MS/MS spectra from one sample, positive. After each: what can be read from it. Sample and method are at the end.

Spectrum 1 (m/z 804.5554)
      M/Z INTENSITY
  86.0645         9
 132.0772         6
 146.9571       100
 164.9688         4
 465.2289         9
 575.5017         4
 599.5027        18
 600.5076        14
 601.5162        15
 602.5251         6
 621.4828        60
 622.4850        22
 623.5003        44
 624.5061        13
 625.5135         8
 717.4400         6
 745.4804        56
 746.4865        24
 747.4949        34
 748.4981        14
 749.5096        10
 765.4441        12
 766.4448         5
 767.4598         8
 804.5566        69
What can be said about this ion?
Best ion formula, uncertain: C44H80NNaO8P+. Another ion of the same compound would help confirm this. (p = 0.71). Retention time: 7.7 min.
Peak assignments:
600.5076: C33H72NNaO4P+
745.4804: C41H71NaO8P+ loss of C3H9N
747.4949: C41H73NaO8P+ loss of C3H7N
804.5566: precursor

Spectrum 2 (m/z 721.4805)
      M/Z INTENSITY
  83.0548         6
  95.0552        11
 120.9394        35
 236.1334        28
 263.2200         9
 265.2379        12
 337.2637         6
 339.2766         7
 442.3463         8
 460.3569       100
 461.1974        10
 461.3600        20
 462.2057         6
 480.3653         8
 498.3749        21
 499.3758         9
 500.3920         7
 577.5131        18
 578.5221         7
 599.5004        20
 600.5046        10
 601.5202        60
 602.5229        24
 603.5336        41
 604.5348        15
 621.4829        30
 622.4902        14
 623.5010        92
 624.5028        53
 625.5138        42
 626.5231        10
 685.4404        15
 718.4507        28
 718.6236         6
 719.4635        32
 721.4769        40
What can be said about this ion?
Likely the lipid PA 36:3 (C39H71O8P, [M+Na]+). This scan alone may not settle the call. (p = 0.82). Retention time: 7.8 min.
Peak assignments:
460.3569: C29H48O4+•
599.5004: C37H68NaO4+
623.5010: C39H68NaO4+ loss of H3PO4
625.5138: C39H70NaO4+ loss of HO4P
721.4769: precursor

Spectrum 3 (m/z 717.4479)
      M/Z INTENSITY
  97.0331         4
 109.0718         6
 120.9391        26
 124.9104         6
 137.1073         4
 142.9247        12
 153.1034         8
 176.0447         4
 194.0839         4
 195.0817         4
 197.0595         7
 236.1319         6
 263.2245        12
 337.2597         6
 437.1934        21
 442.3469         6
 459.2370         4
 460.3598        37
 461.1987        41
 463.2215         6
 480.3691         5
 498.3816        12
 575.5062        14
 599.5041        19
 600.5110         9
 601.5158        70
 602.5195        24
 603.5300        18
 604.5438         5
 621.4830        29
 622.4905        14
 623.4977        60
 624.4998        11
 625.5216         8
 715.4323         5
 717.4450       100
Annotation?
Best ion formula, uncertain: C39H67NaO8P+. This scan alone may not settle the call. Some main peaks are unassigned, so the spectrum may be mixed. Retention time: 8.0 min.

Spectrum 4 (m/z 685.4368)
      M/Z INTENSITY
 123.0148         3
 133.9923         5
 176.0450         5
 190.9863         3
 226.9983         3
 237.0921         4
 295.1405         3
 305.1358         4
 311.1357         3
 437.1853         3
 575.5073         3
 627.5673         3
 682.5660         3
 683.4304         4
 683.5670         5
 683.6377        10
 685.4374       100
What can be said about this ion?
Best ion formula, uncertain: C42H63NaO4P+. Another ion of the same compound would help confirm this. Retention time: 8.3 min.

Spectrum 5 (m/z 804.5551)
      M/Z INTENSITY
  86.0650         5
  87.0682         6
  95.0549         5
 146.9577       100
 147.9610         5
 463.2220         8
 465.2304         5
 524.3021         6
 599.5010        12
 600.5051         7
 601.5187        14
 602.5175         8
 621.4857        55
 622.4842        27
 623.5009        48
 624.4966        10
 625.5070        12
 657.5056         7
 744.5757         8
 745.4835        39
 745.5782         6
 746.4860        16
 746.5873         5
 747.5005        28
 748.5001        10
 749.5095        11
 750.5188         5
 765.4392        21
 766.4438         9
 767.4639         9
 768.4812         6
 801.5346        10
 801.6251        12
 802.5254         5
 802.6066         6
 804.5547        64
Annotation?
Best ion formula, uncertain: C44H80NNaO8P+. This scan alone may not settle the call. Retention time: 8.3 min.

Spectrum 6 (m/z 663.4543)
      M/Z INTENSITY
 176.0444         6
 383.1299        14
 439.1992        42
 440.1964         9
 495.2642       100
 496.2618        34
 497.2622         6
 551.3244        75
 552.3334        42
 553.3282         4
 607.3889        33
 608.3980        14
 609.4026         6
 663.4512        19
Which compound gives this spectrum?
Likely Tris(2,4-di-tert-butylphenyl)phosphate, CC(C)(C)c1ccc(OP(=O)(Oc2ccc(C(C)(C)C)cc2C(C)(C)C)Oc2ccc(C(C)(C)C)cc2C(C)(C)C)c(C(C)(C)C)c1 (C42H63O4P, [M+H]+). Class: Organic phosphoric acids and derivatives. (p = 0.83). Retention time: 8.5 min.
Peak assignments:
495.2642: C30H40O4P+
552.3334: C34H49O4P+•
607.3889: C38H56O4P+ loss of C4H8
608.3980: C38H57O4P+•
663.4512: precursor
Chance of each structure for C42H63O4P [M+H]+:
Tris(2,4-di-tert-butylphenyl)phosphate, CC(C)(C)c1ccc(OP(=O)(Oc2ccc(C(C)(C)C)cc2C(C)(C)C)Oc2ccc(C(C)(C)C)cc2C(C)(C)C)c(C(C)(C)C)c1 0.83
something else 0.17

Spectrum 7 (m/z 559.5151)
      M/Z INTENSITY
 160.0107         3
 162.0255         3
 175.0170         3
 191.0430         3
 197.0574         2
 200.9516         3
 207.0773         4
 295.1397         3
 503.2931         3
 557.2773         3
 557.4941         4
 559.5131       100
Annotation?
Likely inorganic or metal-containing ion. This scan alone may not settle the call. (p = 0.78). Retention time: 8.6 min.

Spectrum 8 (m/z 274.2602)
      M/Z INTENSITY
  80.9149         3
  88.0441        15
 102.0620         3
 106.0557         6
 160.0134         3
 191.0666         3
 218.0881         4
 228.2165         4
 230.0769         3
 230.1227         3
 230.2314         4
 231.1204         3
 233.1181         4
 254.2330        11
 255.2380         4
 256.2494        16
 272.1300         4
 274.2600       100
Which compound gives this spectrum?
Neutral losses: H2O to 256.2494, C2H6O to 228.2165. Retention time: 8.7 min.

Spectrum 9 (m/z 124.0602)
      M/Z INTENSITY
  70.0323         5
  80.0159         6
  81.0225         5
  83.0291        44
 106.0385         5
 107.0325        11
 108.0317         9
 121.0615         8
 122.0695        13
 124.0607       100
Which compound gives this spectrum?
Best ion formula, uncertain: C2H7N5Na+. This scan alone may not settle the call. Retention time: 9.2 min.

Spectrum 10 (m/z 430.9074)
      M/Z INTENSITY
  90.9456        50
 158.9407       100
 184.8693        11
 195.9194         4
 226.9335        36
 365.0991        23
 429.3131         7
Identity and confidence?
Likely inorganic or metal-containing ion. (p = 0.80). Retention time: 9.3 min.

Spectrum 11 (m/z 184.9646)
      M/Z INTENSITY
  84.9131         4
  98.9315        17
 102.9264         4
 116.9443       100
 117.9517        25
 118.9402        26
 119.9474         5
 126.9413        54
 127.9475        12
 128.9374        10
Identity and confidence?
Likely inorganic or metal-containing ion. (p = 0.80). Retention time: 9.4 min.

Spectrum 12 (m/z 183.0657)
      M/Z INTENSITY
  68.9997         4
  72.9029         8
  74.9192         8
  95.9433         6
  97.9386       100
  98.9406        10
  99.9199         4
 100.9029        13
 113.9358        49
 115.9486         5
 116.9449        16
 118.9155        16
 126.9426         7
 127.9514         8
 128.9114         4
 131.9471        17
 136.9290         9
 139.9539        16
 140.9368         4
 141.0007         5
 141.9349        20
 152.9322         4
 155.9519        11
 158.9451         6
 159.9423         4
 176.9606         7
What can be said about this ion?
Likely inorganic or metal-containing ion. (p = 0.80). Retention time: 9.8 min.

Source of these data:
Species: Amanita smithiana
Acquired on: impact HD
Sample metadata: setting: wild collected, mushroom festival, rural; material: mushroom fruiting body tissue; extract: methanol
Study: Mount Pisgah Mushrooms 2019 Samples
Tags: Mushrooms, Mount Pisgah
